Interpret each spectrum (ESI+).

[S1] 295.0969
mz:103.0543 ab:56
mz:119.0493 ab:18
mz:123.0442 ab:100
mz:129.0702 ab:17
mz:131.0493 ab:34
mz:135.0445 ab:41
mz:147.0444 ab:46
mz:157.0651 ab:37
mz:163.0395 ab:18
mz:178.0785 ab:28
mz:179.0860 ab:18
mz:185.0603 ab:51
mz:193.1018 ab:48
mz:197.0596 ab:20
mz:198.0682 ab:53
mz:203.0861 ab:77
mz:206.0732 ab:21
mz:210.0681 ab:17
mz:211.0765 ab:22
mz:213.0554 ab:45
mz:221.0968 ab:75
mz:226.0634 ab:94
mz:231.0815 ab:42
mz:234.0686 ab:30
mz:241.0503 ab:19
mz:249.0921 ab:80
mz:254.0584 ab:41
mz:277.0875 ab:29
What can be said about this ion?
Likely formula C18H14O4 ([M+H]+, ion C18H15O4+). Estimated probability 0.83. RT = 9.7 min.
Annotated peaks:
221.0968 C16H13O+ (C2H2O3 lost)
210.0681 C14H10O2+•
206.0732 C15H10O+•
203.0861 C16H11+ (C2H4O4 lost)
198.0682 C13H10O2+•
197.0596 C13H9O2+ (C5H6O2 lost)
193.1018 C15H13+ (C3H2O4 lost)
185.0603 C12H9O2+ (C6H6O2 lost)
179.0860 C14H11+ (C4H4O4 lost)
178.0785 C14H10+•
163.0395 C9H7O3+ (C9H8O lost)
157.0651 C11H9O+ (C7H6O3 lost)
147.0444 C9H7O2+ (C9H8O2 lost)
135.0445 C8H7O2+ (C10H8O2 lost)
131.0493 C9H7O+ (C9H8O3 lost)
129.0702 C10H9+ (C8H6O4 lost)
123.0442 C7H7O2+ (C11H8O2 lost)
119.0493 C8H7O+ (C10H8O3 lost)
103.0543 C8H7+ (C10H8O4 lost)

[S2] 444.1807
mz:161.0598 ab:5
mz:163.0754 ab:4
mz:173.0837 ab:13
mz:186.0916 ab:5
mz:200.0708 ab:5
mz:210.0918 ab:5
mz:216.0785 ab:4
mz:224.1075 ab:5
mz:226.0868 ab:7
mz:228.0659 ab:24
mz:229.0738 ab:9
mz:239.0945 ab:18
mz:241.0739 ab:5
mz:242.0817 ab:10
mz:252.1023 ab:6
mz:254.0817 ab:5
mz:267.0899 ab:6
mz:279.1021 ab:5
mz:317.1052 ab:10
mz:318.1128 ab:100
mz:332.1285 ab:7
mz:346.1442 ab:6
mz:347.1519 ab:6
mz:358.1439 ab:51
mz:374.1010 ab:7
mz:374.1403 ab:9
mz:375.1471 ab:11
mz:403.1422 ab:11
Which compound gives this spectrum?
Ranked ion formulas (unconfirmed): C27H26NO5+ (89% of fragment height). Under C27H26NO5+: peaks explained: 374.1010 C22H16NO5+, 358.1439 C23H20NO3+, 346.1442 C22H20NO3+, 332.1285 C21H18NO3+, 318.1128 C20H16NO3+, 279.1021 C18H15O3+, 254.0817 C15H12NO3+, 252.1023 C16H14NO2+, 242.0817 C14H12NO3+, 228.0659 C13H10NO3+, 226.0868 C14H12NO2+, 224.1075 C15H14NO+, 210.0918 C14H12NO+, 200.0708 C12H10NO2+, 186.0916 C12H12NO+, 163.0754 C10H11O2+, 161.0598 C10H9O2+. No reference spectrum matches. RT = 9.8 min

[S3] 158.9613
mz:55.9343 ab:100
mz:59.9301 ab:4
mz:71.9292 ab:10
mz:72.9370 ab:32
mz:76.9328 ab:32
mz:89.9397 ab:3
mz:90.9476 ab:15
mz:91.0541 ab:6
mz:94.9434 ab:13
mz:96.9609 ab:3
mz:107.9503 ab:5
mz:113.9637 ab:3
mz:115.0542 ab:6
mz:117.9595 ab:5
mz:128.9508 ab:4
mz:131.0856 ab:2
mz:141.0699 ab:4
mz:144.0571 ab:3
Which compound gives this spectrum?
Likely inorganic or metal-containing ion. Estimated probability 0.80. RT = 9.7 min

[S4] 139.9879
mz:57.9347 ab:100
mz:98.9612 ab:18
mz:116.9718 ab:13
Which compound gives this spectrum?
Likely inorganic or metal-containing ion. Estimated probability 0.80. RT = 9.8 min

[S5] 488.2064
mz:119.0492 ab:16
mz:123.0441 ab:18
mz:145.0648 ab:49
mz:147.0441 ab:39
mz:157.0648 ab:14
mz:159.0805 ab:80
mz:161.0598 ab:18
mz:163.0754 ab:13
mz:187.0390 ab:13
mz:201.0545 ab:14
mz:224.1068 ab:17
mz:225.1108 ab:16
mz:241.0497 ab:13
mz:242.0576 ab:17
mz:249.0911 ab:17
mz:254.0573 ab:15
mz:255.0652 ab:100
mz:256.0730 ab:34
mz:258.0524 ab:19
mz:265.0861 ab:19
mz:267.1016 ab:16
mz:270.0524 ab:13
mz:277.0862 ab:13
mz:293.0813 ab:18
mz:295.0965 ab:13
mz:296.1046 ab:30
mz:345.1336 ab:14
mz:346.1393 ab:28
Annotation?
Low-mass fragments fit 123.0441 C7H7O2+. Ranked ion formulas (unconfirmed): C21H34N3O8S+ (100% of fragment height). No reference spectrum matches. RT = 9.8 min

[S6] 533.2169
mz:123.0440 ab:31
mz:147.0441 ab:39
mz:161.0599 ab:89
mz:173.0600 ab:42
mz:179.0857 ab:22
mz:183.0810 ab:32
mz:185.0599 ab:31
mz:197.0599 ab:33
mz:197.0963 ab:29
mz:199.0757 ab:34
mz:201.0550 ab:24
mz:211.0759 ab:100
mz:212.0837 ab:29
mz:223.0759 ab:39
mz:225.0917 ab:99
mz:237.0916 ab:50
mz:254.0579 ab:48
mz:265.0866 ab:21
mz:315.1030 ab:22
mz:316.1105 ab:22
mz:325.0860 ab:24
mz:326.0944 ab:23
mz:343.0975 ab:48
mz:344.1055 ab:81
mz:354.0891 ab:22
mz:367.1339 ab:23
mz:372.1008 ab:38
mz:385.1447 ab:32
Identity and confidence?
Low-mass fragments fit 123.0440 C7H7O2+. Formula: undetermined. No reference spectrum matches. RT = 9.7 min

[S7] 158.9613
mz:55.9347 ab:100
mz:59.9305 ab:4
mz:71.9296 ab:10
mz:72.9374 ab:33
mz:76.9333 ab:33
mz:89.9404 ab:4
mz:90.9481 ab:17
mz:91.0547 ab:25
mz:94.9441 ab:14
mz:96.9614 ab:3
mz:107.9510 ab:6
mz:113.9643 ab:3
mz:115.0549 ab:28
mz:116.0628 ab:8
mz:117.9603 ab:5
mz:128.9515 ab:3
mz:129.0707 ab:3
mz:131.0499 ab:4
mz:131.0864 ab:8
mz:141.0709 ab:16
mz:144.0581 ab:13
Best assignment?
Likely inorganic or metal-containing ion. Estimated probability 0.80. RT = 9.8 min

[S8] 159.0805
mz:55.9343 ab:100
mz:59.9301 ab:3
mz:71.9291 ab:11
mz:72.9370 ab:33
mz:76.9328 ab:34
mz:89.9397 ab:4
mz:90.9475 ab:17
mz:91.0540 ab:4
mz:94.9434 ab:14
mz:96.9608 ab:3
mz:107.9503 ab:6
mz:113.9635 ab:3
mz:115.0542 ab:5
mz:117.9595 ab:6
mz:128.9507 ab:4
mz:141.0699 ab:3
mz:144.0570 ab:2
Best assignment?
Likely inorganic or metal-containing ion. Estimated probability 0.80. RT = 9.7 min

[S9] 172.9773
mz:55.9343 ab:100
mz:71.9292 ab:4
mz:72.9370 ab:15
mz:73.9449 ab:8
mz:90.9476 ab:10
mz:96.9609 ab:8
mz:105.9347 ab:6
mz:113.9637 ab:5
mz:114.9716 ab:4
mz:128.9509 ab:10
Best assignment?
Likely inorganic or metal-containing ion. Estimated probability 0.80. RT = 9.7 min

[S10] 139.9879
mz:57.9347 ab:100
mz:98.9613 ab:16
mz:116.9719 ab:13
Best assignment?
Likely inorganic or metal-containing ion. Estimated probability 0.80. RT = 9.8 min

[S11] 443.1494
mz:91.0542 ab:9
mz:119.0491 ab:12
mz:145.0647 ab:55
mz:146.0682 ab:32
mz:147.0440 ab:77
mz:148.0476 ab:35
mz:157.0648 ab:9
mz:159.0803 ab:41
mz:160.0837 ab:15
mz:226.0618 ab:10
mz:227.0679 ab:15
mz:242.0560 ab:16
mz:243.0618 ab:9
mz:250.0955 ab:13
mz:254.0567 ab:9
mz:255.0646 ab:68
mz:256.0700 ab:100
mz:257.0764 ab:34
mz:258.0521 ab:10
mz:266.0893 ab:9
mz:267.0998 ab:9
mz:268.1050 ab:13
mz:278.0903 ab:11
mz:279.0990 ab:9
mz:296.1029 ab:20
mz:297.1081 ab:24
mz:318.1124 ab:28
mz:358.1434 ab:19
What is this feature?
Tentative composition C27H23O6+. This ion alone may not settle the call. RT = 9.8 min

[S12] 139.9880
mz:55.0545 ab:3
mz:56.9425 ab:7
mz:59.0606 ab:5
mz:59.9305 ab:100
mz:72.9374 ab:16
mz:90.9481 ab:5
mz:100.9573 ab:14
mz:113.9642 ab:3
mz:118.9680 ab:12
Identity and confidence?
Likely inorganic or metal-containing ion. Estimated probability 0.80. RT = 9.7 min

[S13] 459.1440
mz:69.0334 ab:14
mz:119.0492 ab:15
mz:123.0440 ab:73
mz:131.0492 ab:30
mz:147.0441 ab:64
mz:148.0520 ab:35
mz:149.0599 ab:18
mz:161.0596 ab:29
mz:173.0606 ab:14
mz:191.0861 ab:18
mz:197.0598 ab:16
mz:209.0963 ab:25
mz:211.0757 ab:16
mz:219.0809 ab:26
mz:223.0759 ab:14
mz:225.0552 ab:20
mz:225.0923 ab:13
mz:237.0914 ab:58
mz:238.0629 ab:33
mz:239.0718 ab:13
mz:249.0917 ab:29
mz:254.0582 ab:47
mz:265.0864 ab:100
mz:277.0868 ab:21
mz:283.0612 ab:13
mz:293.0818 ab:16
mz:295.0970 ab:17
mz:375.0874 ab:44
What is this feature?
Likely formula C27H22O7 ([M+H]+, ion C27H23O7+). Estimated probability 0.79. RT = 9.8 min.
Annotated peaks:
295.0970 C18H15O4+ (C9H8O3 lost)
265.0864 C17H13O3+ (C10H10O4 lost)
249.0917 C17H13O2+
238.0629 C15H10O3+•
237.0914 C16H13O2+
225.0552 C14H9O3+
223.0759 C15H11O2+
219.0809 C16H11O+
211.0757 C14H11O2+
209.0963 C15H13O+
197.0598 C13H9O2+
191.0861 C15H11+
161.0596 C10H9O2+
149.0599 C9H9O2+
148.0520 C9H8O2+•
147.0441 C9H7O2+
131.0492 C9H7O+
123.0440 C7H7O2+
119.0492 C8H7O+
69.0334 C4H5O+

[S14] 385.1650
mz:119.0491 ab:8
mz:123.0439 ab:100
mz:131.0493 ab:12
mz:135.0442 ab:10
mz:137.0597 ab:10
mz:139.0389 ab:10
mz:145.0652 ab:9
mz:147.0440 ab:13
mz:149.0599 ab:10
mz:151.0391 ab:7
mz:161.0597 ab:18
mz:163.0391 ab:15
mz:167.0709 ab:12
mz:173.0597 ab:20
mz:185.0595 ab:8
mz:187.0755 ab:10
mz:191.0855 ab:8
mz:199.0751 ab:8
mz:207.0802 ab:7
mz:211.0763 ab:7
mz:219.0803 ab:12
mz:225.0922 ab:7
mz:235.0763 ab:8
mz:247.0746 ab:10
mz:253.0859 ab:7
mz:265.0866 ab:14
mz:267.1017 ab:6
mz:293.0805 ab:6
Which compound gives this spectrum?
Low-mass fragments fit 139.0389 C7H7O3+, 137.0597 C8H9O2+, 123.0439 C7H7O2+. Formula: undetermined. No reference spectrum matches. RT = 9.7 min

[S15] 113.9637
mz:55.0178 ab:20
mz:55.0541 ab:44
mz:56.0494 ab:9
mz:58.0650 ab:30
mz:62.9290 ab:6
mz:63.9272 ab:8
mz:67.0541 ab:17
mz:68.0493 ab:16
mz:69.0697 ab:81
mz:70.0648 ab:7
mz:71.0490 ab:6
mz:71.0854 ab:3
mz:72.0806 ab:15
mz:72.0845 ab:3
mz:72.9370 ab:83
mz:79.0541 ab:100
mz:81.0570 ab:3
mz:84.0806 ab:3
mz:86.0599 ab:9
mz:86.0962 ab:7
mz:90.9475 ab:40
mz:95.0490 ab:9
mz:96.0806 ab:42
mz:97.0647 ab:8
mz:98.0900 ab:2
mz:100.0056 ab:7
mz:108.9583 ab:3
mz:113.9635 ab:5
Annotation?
Formula: undetermined. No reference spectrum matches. RT = 9.8 min

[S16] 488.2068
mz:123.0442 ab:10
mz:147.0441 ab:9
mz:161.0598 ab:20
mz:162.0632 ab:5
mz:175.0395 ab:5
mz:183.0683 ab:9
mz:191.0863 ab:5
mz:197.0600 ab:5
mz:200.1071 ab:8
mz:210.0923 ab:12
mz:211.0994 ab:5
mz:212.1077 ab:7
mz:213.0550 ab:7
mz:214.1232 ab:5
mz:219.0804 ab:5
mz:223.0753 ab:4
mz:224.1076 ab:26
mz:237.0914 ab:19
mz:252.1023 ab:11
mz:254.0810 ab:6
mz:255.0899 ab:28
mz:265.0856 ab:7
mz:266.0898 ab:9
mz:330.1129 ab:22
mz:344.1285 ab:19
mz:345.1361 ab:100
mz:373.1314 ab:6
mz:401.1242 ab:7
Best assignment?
Tentative composition C29H30NO6+. Estimated probability 0.63. RT = 9.7 min.
Annotated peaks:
345.1361 C22H19NO3+•
344.1285 C22H18NO3+ (C7H12O3 lost)
330.1129 C21H16NO3+ (C8H14O3 lost)
265.0856 C17H13O3+
254.0810 C15H12NO3+
252.1023 C16H14NO2+
237.0914 C16H13O2+
224.1076 C15H14NO+
223.0753 C15H11O2+
219.0804 C16H11O+
214.1232 C14H16NO+
213.0550 C13H9O3+
212.1077 C14H14NO+
200.1071 C13H14NO+
197.0600 C13H9O2+
191.0863 C15H11+
175.0395 C10H7O3+
161.0598 C10H9O2+
147.0441 C9H7O2+
123.0442 C7H7O2+

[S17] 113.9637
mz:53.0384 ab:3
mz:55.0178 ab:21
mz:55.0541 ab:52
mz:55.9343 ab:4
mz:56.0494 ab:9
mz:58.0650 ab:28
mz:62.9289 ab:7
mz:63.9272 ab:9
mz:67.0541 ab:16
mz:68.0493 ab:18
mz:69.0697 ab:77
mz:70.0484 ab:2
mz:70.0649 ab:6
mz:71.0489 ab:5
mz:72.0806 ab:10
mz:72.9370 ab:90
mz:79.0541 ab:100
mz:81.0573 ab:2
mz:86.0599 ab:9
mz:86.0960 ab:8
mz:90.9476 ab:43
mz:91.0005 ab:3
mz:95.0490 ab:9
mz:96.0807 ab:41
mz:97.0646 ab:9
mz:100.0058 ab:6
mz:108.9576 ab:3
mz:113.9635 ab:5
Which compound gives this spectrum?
Formula: undetermined. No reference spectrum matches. RT = 9.8 min

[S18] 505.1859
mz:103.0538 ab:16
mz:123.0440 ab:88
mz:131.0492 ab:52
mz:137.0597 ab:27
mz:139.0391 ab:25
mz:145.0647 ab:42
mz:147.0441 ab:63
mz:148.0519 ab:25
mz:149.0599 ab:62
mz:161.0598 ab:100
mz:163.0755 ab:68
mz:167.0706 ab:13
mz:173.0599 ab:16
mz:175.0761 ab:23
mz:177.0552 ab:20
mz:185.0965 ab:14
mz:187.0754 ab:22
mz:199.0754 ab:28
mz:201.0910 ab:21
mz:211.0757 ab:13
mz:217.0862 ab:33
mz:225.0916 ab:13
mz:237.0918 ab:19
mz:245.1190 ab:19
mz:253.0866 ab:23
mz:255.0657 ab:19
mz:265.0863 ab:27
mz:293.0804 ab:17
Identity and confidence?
Tentative composition C29H29O8+. Estimated probability 0.56. RT = 9.8 min.
Annotated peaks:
293.0804 C18H13O4+
265.0863 C17H13O3+
255.0657 C15H11O4+
225.0916 C15H13O2+
217.0862 C13H13O3+
211.0757 C14H11O2+
201.0910 C13H13O2+
199.0754 C13H11O2+
187.0754 C12H11O2+
185.0965 C13H13O+
177.0552 C10H9O3+
175.0761 C11H11O2+
173.0599 C11H9O2+
167.0706 C9H11O3+
163.0755 C10H11O2+
161.0598 C10H9O2+
149.0599 C9H9O2+
148.0519 C9H8O2+•
147.0441 C9H7O2+
145.0647 C10H9O+
139.0391 C7H7O3+
137.0597 C8H9O2+
131.0492 C9H7O+
123.0440 C7H7O2+
103.0538 C8H7+

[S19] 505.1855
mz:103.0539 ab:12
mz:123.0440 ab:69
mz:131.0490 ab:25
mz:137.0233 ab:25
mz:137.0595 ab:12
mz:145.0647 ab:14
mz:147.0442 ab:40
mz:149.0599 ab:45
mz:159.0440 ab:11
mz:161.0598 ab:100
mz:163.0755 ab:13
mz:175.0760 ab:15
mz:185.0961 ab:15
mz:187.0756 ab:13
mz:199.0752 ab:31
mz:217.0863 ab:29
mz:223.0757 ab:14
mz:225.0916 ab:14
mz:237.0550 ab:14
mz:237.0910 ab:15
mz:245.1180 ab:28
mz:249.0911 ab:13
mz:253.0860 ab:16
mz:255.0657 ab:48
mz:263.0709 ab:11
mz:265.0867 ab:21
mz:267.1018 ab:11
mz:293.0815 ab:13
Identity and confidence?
Tentative composition C29H29O8+. Estimated probability 0.56. RT = 9.7 min.
Annotated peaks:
293.0815 C18H13O4+
267.1018 C17H15O3+
263.0709 C17H11O3+
255.0657 C15H11O4+
253.0860 C16H13O3+
249.0911 C17H13O2+
237.0910 C16H13O2+
237.0550 C15H9O3+
225.0916 C15H13O2+
223.0757 C15H11O2+
217.0863 C13H13O3+
199.0752 C13H11O2+
187.0756 C12H11O2+
185.0961 C13H13O+
175.0760 C11H11O2+
163.0755 C10H11O2+
161.0598 C10H9O2+
159.0440 C10H7O2+
149.0599 C9H9O2+
147.0442 C9H7O2+
145.0647 C10H9O+
137.0595 C8H9O2+
137.0233 C7H5O3+
131.0490 C9H7O+
123.0440 C7H7O2+
103.0539 C8H7+

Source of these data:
Source: Piper
Acquired on: Orbitrap ID-X
Preparation in this study: Leaf tissue extracted with ethanol/water (75:25); LC-HRMS on Orbitrap ID-X, dd-MS2 acquisition, 1 uL injection.
This injection: material: leaf; extract: ethanol/water 75:25; method: LC-HRMS Orbitrap ID-X, dd-MS2, 1 uL injection
Dataset: Piper Plants LC-HRMS Screening
